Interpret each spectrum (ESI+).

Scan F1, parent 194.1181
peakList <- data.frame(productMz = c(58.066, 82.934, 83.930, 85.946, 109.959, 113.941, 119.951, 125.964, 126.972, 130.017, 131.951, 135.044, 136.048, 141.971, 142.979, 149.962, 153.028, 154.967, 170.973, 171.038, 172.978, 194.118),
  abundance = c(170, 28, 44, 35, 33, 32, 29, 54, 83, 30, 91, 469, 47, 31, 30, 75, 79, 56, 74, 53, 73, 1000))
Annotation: C11H16NO2+; most likely C11H15NO2 as [M+H]+. No structure assigned. Elutes at 0.0 min.

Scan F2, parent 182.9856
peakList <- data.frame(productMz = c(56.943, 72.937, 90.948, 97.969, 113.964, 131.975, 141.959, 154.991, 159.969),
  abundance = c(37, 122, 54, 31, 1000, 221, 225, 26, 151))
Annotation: Likely inorganic or metal-containing ion. Confidence 0.80. Elutes at 0.1 min.

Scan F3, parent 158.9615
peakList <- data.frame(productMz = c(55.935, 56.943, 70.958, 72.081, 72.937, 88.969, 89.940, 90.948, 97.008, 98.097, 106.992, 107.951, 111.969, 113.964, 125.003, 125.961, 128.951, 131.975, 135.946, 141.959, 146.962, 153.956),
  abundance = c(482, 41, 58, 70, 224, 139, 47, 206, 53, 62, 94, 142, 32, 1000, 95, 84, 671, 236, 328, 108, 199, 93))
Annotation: Likely inorganic or metal-containing ion. Confidence 0.80. Elutes at 0.1 min.

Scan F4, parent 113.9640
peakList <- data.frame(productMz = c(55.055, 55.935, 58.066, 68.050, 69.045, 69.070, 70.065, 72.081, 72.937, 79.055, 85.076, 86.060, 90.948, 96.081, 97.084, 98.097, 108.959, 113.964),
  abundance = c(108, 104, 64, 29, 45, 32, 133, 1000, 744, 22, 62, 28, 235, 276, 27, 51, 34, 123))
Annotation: Reads as iron adduct ion (FeC2H4NO+). A better scan would help confirm this. Confidence 0.95. Elutes at 0.1 min.

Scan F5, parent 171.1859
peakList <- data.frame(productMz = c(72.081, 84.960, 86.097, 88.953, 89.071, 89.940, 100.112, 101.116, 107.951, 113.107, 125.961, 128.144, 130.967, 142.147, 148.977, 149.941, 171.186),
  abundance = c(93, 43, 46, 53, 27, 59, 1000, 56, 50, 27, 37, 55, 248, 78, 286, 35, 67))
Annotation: C10H23N2+; most likely C10H22N2 as [M+H]+. No structure assigned. A better scan would help confirm this. Confidence 0.83. Elutes at 0.1 min.
Peaks:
- m/z 72.081 C4H10N+
- m/z 86.097 C5H12N+
- m/z 100.112 C6H14N+
- m/z 128.144 C8H18N+
- m/z 171.186 C10H23N2+ (precursor)
Chance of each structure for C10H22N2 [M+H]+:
- N,N,N',N'-tetraethylethene-1,2-diamine, CCN(C=CN(CC)CC)CC: 16%
- none of these: 84%

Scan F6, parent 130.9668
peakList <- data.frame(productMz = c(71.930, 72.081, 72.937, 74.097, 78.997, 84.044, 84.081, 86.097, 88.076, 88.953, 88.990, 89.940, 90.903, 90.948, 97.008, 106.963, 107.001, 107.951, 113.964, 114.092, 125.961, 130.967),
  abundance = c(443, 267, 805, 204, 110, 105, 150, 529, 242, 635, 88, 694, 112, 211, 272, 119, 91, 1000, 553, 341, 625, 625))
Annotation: Reads as iron adduct ion (FeC2H5NO2+). Confidence 0.97. Elutes at 0.1 min.

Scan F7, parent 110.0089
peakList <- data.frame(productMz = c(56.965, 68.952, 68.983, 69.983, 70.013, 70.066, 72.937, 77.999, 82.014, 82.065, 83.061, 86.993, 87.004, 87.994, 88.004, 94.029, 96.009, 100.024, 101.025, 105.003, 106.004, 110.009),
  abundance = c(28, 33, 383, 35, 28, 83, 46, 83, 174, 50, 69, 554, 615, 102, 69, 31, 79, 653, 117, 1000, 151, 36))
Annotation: Reads as magnesium adduct ion (MgC3H4NO2+). Confidence 0.96. Elutes at 0.1 min.

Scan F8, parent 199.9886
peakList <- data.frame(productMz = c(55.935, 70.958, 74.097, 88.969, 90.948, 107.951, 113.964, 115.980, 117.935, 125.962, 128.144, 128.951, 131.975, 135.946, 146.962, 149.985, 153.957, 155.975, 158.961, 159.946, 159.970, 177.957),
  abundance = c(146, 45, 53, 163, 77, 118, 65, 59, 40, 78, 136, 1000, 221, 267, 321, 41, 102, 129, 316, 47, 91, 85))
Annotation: Likely inorganic or metal-containing ion. Confidence 0.80. Elutes at 0.1 min.

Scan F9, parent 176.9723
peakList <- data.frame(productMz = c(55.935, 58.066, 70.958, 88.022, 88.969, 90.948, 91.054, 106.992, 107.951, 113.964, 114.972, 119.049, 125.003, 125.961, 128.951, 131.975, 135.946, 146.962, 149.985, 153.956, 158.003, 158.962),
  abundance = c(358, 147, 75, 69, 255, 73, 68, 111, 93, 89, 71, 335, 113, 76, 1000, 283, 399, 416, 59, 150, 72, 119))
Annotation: Likely inorganic or metal-containing ion. Confidence 0.80. Elutes at 0.1 min.

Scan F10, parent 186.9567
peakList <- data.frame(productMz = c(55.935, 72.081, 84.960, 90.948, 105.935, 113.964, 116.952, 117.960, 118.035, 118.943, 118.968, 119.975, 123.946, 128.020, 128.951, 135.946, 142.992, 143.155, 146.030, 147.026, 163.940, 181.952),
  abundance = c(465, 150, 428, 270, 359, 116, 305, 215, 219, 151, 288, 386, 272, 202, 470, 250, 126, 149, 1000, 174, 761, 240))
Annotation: Likely inorganic or metal-containing ion. Confidence 0.80. Elutes at 0.2 min.

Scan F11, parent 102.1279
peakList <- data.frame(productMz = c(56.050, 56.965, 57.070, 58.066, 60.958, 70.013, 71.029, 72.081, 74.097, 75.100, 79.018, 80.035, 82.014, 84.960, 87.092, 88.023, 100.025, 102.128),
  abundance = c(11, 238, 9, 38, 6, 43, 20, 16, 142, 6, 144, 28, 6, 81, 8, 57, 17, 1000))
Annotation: C6H16N+; most likely C6H15N as [M+H]+. No structure assigned. Elutes at 0.2 min.

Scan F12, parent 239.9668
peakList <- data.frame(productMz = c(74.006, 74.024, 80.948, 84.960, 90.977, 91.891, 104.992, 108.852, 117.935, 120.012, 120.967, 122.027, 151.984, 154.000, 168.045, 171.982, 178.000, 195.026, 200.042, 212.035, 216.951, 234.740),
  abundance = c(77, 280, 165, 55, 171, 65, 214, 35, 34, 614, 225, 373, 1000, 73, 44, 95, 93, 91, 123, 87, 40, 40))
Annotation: Likely inorganic or metal-containing ion. A better scan would help confirm this. Confidence 0.78. Elutes at 0.2 min.

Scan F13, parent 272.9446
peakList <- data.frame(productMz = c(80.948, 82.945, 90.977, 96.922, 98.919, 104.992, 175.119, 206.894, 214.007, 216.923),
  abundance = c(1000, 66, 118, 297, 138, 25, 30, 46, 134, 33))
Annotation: Likely inorganic or metal-containing ion. Confidence 0.80. Elutes at 0.2 min.

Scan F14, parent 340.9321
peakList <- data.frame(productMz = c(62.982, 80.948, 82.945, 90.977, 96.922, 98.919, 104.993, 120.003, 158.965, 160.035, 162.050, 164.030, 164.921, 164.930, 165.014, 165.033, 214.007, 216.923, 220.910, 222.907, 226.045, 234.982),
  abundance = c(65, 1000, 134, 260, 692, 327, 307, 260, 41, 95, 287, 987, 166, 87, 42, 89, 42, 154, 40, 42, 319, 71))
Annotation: Likely inorganic or metal-containing ion. A better scan would help confirm this. Confidence 0.78. Elutes at 0.2 min.

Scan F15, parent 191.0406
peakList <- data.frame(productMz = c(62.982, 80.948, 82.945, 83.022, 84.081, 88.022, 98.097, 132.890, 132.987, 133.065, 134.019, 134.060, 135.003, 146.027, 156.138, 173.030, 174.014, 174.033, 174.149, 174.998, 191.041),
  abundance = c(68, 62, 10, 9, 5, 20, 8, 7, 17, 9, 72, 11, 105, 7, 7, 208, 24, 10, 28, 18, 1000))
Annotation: Neutral losses: NH3 to 174.014, H2O to 173.030. No formula scored well. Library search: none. Elutes at 0.3 min.

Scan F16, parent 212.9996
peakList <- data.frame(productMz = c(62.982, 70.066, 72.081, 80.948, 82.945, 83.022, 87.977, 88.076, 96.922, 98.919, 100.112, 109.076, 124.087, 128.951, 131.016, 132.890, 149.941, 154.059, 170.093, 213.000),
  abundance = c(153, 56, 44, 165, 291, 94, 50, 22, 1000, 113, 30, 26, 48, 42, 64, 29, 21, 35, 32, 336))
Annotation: Likely inorganic or metal-containing ion. Confidence 0.80. Elutes at 0.3 min.

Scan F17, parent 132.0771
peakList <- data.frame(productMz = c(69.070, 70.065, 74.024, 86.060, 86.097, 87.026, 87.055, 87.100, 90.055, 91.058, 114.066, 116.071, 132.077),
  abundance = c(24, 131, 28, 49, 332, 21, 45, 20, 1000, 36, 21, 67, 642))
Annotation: Likely Creatine, CN(CC(=O)O)C(=N)N (C4H9N3O2, [M+H]+). Confidence 0.89. Elutes at 0.3 min.
Peaks:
- m/z 87.055 C3H7N2O+
- m/z 90.055 C3H8NO2+
- m/z 132.077 C4H10N3O2+ (precursor)
Chance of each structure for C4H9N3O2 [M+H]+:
- Creatine, CN(CC(=O)O)C(=N)N: 89%
- none of these: 11%

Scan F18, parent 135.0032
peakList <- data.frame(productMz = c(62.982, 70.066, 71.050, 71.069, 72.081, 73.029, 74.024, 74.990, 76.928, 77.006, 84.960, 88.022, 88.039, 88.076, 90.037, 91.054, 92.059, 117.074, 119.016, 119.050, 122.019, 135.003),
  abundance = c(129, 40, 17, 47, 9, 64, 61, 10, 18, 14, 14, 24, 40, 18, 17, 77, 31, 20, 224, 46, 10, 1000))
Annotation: No formula scored well. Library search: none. Elutes at 0.3 min.

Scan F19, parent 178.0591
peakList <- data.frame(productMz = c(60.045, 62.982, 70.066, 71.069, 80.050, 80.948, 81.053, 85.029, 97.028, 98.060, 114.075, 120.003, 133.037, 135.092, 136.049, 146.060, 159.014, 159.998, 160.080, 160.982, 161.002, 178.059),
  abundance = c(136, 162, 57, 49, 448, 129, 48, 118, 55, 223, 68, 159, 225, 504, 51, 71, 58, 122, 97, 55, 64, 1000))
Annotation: Best ion formula, uncertain: C6H9N3NaO2+. A better scan would help confirm this. Elutes at 0.3 min.

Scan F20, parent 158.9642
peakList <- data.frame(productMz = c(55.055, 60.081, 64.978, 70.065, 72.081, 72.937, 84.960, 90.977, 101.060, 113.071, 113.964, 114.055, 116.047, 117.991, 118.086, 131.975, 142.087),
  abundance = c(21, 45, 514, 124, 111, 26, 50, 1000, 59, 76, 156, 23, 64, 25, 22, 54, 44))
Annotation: Likely inorganic or metal-containing ion. A better scan would help confirm this. Confidence 0.78. Elutes at 0.3 min.

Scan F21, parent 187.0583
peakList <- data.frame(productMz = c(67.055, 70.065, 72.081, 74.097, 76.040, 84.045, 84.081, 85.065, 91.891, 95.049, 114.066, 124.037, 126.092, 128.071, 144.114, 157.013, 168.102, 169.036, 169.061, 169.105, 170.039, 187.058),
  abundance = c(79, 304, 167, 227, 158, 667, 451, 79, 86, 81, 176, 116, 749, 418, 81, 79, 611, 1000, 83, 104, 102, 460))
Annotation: Small ions: 157.013 C6H5O5+, 114.066 C4H8N3O+, 95.049 C6H7O+, 85.065 C5H9O+, 84.045 C4H6NO+, 76.040 C2H6NO2+. No formula scored well. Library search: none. Elutes at 0.3 min.

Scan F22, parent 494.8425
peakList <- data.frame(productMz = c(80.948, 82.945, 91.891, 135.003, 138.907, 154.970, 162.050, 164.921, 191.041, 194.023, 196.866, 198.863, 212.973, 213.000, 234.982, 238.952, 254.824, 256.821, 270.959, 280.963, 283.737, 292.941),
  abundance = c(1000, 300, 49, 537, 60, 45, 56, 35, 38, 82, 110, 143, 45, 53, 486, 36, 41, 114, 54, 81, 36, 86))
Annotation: Likely inorganic or metal-containing ion. Confidence 0.80. Elutes at 0.3 min.

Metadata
Species: Homo sapiens
Mass spectrometer: Q Exactive
Study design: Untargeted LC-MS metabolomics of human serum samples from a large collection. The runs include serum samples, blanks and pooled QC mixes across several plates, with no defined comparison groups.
Material: serum
Dataset: U19 T1000 Serum Untargeted Metabolomics
